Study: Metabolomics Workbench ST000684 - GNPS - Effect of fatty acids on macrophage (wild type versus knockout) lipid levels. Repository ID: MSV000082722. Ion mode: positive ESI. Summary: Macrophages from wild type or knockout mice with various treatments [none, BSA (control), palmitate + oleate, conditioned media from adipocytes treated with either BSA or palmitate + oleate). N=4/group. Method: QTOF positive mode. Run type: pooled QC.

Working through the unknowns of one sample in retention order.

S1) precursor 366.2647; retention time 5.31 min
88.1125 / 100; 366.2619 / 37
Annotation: Best ion formula, uncertain: C21H36NO4+. (p = 0.51).
Structure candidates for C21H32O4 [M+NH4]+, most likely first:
  CC(=O)C1(O)CCC2C3CCC4CC(O)CCC4(C)C3C(=O)CC21C: 11%
  other: 89%
Peaks:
  366.2619: precursor
  88.1125: C5H14N+

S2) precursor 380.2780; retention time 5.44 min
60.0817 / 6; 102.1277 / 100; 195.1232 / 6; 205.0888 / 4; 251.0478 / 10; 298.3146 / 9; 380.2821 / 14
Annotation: Tentative formulas, best first: C22H38NO4+ 0.14. Fragments with one fitting formula: 102.1277 C6H16N+.

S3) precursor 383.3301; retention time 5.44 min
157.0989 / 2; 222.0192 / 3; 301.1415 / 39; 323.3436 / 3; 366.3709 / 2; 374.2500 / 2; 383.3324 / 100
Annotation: Best ion formula, uncertain: C27H43O+. This spectrum alone may not be enough to confirm it.

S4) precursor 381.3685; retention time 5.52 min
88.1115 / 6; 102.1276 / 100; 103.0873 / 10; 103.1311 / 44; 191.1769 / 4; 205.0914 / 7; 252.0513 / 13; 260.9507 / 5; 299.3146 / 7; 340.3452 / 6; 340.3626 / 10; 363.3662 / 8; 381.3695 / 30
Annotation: Fragments with one fitting formula: 102.1276 C6H16N+, 88.1115 C5H14N+.

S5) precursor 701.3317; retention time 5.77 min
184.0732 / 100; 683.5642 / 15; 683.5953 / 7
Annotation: Tentative formulas, best first: C41H49O10+ 0.13.

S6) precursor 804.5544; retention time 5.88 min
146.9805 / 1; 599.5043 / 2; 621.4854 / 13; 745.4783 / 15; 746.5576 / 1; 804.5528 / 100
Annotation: C44H80NNaO8P+; most likely C44H80NO8P as [M+Na]+. No structure assigned. Likely class: Glycerophospholipids. (p = 0.74).
Peaks:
  804.5528: precursor
  745.4783: C41H71NaO8P+ loss of C3H9N
  146.9805: C2H5NaO4P+

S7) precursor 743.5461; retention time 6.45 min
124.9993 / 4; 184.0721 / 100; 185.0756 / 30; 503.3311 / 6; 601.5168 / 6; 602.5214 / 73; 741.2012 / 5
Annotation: Ion formula C41H77NO8P+; adduct and structure open. The selected precursor is its M+1 isotope peak.

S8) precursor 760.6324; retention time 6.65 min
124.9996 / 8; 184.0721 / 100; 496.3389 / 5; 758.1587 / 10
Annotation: C42H87N3O6P+; most likely C42H83N2O6P as [M+NH4]+. No structure assigned. (p = 0.81).
Peaks:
  124.9996: C2H6O4P+

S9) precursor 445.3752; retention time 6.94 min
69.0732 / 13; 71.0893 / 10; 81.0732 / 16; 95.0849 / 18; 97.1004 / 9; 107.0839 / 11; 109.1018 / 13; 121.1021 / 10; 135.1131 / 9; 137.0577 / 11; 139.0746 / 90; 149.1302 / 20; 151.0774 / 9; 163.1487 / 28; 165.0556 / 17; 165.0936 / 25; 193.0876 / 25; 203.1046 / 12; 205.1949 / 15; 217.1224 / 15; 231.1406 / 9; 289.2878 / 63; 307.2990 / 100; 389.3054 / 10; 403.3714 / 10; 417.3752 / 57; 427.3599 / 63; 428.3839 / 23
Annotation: Fragments with one fitting formula: 163.1487 C12H19+, 109.1018 C8H13+, 97.1004 C7H13+, 95.0849 C7H11+.

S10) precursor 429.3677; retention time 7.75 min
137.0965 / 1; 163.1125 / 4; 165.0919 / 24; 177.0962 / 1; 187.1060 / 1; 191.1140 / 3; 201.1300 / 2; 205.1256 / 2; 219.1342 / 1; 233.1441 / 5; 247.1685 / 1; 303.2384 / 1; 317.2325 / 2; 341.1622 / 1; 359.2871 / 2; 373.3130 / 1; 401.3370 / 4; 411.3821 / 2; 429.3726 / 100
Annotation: Neutral losses: C2H4 to 401.3370. Fragments with one fitting formula: 137.0965 C9H13O+.

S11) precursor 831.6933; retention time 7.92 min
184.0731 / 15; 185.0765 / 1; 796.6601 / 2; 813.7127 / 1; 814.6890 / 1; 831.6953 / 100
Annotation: C47H96N2O7P+; most likely C47H95N2O7P as [M+H]+. No structure assigned. This scan alone may not settle the call. (p = 0.85).
Peaks:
  831.6953: precursor
  796.6601: C47H91NO6P+ loss of H2O + NH3
  184.0731: C5H15NO4P+

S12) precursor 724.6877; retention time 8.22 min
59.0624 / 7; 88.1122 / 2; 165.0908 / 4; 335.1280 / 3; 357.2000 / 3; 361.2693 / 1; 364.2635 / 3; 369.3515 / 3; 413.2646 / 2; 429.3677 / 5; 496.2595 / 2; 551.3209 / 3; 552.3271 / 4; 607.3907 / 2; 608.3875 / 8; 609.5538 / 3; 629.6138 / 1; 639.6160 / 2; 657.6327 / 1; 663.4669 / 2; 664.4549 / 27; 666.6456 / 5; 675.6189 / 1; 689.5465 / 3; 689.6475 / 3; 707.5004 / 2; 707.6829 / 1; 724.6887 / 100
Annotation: Neutral losses: H2O + NH3 to 689.6475. Fragments with one fitting formula: 88.1122 C5H14N+.

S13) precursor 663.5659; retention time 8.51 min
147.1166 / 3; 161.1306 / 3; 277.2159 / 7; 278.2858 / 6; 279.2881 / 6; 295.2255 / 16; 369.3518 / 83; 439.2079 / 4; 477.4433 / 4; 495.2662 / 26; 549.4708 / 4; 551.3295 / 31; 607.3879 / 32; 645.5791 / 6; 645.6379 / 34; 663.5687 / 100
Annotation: C45H75O3+; most likely C45H74O3 as [M+H]+. No structure assigned.

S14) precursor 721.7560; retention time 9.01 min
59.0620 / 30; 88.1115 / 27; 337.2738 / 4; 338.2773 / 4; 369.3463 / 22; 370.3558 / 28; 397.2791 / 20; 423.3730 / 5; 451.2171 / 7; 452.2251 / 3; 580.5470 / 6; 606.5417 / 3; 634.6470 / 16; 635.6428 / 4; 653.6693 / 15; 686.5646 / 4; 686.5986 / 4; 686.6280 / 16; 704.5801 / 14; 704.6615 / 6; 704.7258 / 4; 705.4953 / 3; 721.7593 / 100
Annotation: Neutral losses: NH3 to 704.7258. Fragments with one fitting formula: 88.1115 C5H14N+.

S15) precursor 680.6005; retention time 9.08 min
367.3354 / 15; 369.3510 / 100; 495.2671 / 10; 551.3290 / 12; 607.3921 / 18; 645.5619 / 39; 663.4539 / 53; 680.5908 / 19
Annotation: C45H78NO3+; most likely C45H74O3 as [M+NH4]+. No structure assigned. Likely class: Steroids and steroid derivatives. (p = 0.99).
Peaks:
  680.5908: precursor
  645.5619: C45H73O2+ loss of H2O + NH3
  369.3510: C27H45+
  367.3354: C27H43+

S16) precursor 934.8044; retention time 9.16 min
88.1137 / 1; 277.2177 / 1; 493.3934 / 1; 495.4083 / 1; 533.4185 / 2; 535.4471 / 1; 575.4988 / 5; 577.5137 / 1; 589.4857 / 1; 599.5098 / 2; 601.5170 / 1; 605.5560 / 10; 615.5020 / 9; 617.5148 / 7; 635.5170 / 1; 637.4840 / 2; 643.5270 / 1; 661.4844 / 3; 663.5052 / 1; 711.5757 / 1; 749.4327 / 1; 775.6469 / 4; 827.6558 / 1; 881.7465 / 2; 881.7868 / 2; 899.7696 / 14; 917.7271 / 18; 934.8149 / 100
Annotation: Ion formula C57H108NO8+; adduct and structure open. This scan alone may not settle the call. (p = 0.90).
Peaks:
  934.8149: precursor
  899.7696: C57H103O7+ loss of H2O + NH3
  775.6469: C48H87O7+
  711.5757: C42H79O8+
  617.5148: C39H69O5+
  601.5170: C39H69O4+
  575.4988: C37H67O4+
  533.4185: C33H57O5+

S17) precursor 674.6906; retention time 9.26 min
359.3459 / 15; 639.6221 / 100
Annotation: Likely inorganic or metal-containing ion. (p = 0.80)

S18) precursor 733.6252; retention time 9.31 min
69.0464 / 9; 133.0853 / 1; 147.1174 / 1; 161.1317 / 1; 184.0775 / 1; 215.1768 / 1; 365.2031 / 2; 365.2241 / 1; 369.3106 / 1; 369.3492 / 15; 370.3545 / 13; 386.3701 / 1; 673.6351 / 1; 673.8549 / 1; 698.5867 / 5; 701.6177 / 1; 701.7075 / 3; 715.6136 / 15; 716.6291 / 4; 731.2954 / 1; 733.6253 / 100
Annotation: Neutral losses: H2O to 715.6136, H2O + NH3 to 698.5867.

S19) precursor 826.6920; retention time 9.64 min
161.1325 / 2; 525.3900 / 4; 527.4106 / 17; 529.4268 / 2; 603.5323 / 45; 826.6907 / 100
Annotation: Best ion formula, uncertain: C52H92NO6+.
Peaks:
  826.6907: precursor
  603.5323: C39H71O4+
  529.4268: C34H57O4+
  527.4106: C34H55O4+
  525.3900: C34H53O4+
  161.1325: C12H17+
